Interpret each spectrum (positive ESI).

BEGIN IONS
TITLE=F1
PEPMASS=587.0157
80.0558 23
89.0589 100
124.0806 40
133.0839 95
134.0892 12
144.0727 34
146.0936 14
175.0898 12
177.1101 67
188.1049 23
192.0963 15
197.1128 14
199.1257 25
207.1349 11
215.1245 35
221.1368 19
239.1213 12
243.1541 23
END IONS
By mass alone: 89.0589 C4H9O2+. Often a marker: 89.0589 (polyethylene glycol unit); isomers are possible. Retention 234 s.

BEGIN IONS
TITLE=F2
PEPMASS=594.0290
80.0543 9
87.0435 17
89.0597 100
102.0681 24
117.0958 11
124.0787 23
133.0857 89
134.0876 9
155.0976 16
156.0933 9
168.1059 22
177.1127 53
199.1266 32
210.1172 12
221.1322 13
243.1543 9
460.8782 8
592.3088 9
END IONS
Tentative composition C25H20BrF3N3O4S+. This ion alone may not settle the call. Retention 235 s.
Assigned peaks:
  87.0435 C4H7O2+

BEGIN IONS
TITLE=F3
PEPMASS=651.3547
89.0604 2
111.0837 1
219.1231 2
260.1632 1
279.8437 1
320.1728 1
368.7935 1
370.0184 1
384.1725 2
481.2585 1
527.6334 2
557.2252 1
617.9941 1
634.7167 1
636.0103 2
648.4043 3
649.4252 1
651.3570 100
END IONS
Ion formula C29H56NaO14+; adduct and structure open. This ion alone may not settle the call. Retention 235 s.

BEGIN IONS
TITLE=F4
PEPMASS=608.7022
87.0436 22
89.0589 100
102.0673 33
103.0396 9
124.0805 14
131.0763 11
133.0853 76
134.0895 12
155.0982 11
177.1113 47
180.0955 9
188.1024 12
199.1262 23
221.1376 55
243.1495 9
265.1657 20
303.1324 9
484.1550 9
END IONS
By mass alone: 89.0589 C4H9O2+, 87.0436 C4H7O2+. Often a marker: 89.0589 (polyethylene glycol unit); isomers are possible. Retention 236 s.

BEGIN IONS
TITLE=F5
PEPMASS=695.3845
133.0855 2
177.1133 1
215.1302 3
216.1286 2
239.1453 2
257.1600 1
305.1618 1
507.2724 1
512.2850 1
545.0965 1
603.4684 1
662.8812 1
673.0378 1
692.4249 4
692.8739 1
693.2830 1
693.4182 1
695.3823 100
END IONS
Ion formula C31H60NaO15+; adduct and structure open. This ion alone may not settle the call. Retention 236 s.

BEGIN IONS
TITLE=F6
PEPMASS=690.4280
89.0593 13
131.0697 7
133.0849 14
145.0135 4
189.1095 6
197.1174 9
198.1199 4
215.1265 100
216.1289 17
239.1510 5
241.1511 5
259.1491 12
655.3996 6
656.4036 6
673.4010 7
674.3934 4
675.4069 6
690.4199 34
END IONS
Likely formula C31H60O15 ([M+NH4]+, ion C31H64NO15+). A better scan would help confirm this. Retention 237 s.
Ranked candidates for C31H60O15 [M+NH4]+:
  O=C(O)CCCCCCCC(=O)OCCOCCOCCOCCOCCOCCOCCOCCOCCOCCOCCO (in silico) (0.16)
  other (0.84)
Assigned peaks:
  89.0593 C4H9O2+
  131.0697 C6H11O3+
  133.0849 C6H13O3+
  197.1174 C11H17O3+
  215.1265 C11H19O4+
  673.4010 C31H61O15+ (NH3 lost)
  674.3934 C30H60NO15+ (CH4 lost)
  690.4199 C31H64NO15+ precursor

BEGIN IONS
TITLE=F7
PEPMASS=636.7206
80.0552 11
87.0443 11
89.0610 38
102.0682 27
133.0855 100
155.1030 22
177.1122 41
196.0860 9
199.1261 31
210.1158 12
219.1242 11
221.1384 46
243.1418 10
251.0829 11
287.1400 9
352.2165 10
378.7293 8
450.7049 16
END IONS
By mass alone: 133.0855 C6H13O3+, 87.0443 C4H7O2+. Often a marker: 133.0855 (polyethylene glycol unit); isomers are possible. Retention 238 s.

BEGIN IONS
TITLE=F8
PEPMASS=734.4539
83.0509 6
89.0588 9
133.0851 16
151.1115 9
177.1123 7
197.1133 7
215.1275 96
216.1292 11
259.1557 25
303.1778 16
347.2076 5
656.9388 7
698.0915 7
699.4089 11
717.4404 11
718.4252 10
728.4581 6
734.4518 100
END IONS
Ion formula C33H68NO16+; adduct and structure open. A better scan would help confirm this. Retention 238 s.
Assigned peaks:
  89.0588 C4H9O2+
  133.0851 C6H13O3+
  151.1115 C10H15O+
  177.1123 C8H17O4+
  215.1275 C11H19O4+
  259.1557 C16H21NO2+•
  303.1778 C15H27O6+
  699.4089 C33H63O15+ (H2O + NH3 lost)
  734.4518 C33H68NO16+ precursor

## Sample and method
Organism: Homo sapiens
MS platform: maXis impact HD
Extract: 90% ethanol-water
Method: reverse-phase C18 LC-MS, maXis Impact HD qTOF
Material: stool (fecal swab)
Project: American Gut Phase 1 - Metabolomics
Repository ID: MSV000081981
